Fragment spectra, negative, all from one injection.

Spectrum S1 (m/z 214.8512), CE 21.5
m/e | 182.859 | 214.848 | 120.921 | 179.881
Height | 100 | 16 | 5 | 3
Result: Reads as inorganic or metal-containing ion. This scan alone may not settle the call. The spectrum may be mixed. Observed at 28.1 min.

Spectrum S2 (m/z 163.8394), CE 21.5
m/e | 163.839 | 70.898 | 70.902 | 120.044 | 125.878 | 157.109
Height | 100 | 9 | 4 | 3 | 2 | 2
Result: Reads as inorganic or metal-containing ion. Observed at 28.1 min.

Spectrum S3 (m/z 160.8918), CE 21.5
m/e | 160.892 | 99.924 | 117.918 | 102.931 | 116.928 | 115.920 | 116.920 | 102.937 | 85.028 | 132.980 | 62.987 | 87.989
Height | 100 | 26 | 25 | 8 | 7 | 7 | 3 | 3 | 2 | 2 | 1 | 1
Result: Reads as inorganic or metal-containing ion. The spectrum may be mixed. Observed at 28.1 min.

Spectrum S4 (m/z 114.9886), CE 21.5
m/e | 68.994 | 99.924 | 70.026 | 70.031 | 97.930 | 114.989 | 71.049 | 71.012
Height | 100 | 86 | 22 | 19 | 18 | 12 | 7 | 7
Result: Reads as inorganic or metal-containing ion. This scan alone may not settle the call. The spectrum may be mixed. Observed at 28.1 min.

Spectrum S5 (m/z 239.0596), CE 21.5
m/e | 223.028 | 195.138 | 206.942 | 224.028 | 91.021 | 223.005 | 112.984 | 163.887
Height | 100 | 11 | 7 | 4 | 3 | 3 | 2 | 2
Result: Ranked ion formulas (unconfirmed): C8H15O6S- (score 0.17, explains 33%). The spectrum may be mixed. Observed at 28.1 min.

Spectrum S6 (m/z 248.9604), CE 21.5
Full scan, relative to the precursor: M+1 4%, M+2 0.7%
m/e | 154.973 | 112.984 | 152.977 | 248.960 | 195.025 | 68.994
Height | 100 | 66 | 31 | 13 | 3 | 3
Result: Reads as inorganic or metal-containing ion. Observed at 28.1 min.

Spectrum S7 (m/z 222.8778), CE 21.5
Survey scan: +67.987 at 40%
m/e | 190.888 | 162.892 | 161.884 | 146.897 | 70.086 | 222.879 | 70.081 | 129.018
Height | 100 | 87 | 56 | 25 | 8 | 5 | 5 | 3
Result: Reads as inorganic or metal-containing ion. Observed at 28.1 min.

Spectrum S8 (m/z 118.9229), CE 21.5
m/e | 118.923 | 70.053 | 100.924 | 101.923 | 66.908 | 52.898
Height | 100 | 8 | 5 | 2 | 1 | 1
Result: Reads as inorganic or metal-containing ion. Observed at 28.1 min.

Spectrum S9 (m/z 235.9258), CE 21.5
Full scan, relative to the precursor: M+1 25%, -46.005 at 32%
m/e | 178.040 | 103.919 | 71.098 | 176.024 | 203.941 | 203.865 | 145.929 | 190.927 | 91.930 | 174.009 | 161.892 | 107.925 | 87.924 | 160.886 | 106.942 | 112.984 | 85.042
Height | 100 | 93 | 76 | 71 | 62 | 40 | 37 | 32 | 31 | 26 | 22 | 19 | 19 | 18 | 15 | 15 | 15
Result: Reads as inorganic or metal-containing ion. Observed at 28.1 min.

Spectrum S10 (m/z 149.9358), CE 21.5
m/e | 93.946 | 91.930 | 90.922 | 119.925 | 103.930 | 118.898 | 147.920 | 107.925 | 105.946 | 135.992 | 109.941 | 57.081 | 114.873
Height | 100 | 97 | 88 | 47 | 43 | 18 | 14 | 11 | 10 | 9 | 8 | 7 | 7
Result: Reads as inorganic or metal-containing ion. Observed at 28.1 min.

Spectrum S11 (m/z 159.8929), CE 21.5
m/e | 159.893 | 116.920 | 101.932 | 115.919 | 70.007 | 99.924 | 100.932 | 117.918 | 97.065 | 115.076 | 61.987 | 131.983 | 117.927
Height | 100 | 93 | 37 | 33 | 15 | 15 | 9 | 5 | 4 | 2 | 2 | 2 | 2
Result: Reads as inorganic or metal-containing ion. The spectrum may be mixed. Observed at 28.1 min.

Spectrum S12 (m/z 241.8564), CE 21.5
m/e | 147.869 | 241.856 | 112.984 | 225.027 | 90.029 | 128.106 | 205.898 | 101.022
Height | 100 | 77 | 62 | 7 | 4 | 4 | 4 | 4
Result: Reads as inorganic or metal-containing ion. This scan alone may not settle the call. Observed at 28.1 min.

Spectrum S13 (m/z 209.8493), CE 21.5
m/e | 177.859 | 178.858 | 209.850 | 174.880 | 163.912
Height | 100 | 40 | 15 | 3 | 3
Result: Reads as inorganic or metal-containing ion. Observed at 28.1 min.

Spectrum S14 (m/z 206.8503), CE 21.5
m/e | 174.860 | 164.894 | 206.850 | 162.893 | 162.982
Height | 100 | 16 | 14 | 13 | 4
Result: Reads as inorganic or metal-containing ion. The spectrum may be mixed. Observed at 28.1 min.

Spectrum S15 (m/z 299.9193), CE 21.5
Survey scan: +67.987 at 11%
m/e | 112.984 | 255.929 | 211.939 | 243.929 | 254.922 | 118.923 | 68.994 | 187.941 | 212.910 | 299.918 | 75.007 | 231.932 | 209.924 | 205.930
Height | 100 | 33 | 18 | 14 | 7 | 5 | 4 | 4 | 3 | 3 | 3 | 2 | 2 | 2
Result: Reads as inorganic or metal-containing ion. Observed at 28.1 min.

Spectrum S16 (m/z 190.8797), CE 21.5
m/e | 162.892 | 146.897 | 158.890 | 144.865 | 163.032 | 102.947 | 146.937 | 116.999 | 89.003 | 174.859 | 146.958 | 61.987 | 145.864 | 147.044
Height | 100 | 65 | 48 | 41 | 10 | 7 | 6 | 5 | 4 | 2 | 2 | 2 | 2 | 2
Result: Reads as inorganic or metal-containing ion. The spectrum may be mixed. Observed at 28.1 min.

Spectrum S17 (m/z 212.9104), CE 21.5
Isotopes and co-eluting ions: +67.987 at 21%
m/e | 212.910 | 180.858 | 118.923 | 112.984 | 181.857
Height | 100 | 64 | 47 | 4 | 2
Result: Reads as inorganic or metal-containing ion. Observed at 28.2 min.

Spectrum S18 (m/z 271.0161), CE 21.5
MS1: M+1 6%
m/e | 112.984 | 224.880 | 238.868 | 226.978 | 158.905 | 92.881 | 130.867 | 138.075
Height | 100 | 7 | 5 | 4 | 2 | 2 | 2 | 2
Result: Reads as inorganic or metal-containing ion. Observed at 28.2 min.

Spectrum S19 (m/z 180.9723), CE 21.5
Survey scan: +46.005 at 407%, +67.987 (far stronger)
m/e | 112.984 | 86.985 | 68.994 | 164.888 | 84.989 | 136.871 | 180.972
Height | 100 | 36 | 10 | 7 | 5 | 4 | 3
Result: Reads as inorganic or metal-containing ion. Observed at 28.2 min.

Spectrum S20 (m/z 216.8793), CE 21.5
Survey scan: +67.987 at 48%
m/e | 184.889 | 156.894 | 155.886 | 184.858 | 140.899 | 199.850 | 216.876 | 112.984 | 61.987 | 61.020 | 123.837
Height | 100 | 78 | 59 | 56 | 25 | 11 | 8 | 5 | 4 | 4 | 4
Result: Reads as inorganic or metal-containing ion. Observed at 28.2 min.

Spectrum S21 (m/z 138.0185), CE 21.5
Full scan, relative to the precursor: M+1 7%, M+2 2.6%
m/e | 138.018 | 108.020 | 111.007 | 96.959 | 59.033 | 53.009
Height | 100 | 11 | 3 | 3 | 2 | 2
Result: Reads as inorganic or metal-containing ion. This scan alone may not settle the call. Observed at 28.2 min.

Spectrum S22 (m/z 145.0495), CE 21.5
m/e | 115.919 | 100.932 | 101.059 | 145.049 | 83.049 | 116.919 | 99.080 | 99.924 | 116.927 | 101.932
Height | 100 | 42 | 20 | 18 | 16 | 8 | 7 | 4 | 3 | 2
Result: Reads as inorganic or metal-containing ion. The spectrum may be mixed. Observed at 28.2 min.

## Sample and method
Organism: Solanum lycopersicum
MS platform: Thermo Q Exactive Plus Orbitrap
Preparation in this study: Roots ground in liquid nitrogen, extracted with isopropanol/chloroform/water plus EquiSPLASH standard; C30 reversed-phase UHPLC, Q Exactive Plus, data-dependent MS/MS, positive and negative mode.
Run details: extract: isopropanol/chloroform/methanol lipid extraction; strain: Moneymaker; material: roots; method: C30 reversed phase, negative mode; treatment: hypoxia (48 h waterlogging)
Title: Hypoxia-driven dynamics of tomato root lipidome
